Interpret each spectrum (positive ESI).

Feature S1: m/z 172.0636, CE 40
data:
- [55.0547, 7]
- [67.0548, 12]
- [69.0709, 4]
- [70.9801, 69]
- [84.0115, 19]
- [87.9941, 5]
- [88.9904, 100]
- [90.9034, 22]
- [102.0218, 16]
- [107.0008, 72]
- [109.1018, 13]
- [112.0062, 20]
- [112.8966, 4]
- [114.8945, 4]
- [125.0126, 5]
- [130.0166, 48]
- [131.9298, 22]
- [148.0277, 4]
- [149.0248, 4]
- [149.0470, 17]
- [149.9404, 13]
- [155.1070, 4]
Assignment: Precursor loses C3H6 to 130.0166. Fragments with one fitting formula: 109.1018 C8H13+, 67.0548 C5H7+, 55.0547 C4H7+. No formula scored well. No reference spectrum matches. It comes off at 449 s.

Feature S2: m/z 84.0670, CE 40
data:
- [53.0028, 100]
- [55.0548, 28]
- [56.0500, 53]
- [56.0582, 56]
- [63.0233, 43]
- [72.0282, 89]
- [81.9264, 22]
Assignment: Fragments with one fitting formula: 56.0500 C3H6N+, 55.0548 C4H7+. No formula scored well. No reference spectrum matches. The spectrum may be mixed. It comes off at 450 s.

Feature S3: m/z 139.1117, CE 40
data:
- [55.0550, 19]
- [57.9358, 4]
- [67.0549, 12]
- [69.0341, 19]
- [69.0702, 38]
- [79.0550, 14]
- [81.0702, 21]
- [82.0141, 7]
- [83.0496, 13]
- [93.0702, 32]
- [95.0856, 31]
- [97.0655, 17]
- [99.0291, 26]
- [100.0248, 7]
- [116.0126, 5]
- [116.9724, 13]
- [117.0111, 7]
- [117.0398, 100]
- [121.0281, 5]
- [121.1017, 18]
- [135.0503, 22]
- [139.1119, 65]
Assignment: Composition C9H15O+; not identified further. Possibly formed in the source. It comes off at 450 s.
Peaks:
  55.0550: C4H7+ (C5H8O lost)
  67.0549: C5H7+ (C4H8O lost)
  69.0341: C4H5O+ (C5H10 lost)
  69.0702: C5H9+ (C4H6O lost)
  79.0550: C6H7+ (C3H8O lost)
  81.0702: C6H9+ (C3H6O lost)
  83.0496: C5H7O+ (C4H8 lost)
  93.0702: C7H9+ (C2H6O lost)
  95.0856: C7H11+ (C2H4O lost)
  97.0655: C6H9O+ (C3H6 lost)
  121.1017: C9H13+ (H2O lost)
  139.1119: C9H15O+ (precursor)

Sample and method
Organism or sample type: Homo sapiens
Mass spectrometer: Thermo Q Exactive HF-X Orbitrap
Sample metadata: material: gastric cancer cells; genotype: non-targeting control shRNA; method: positive ion mode; strain: SNU-668 Erastin-resistant; sample source: NC6; treatment: Control
Study: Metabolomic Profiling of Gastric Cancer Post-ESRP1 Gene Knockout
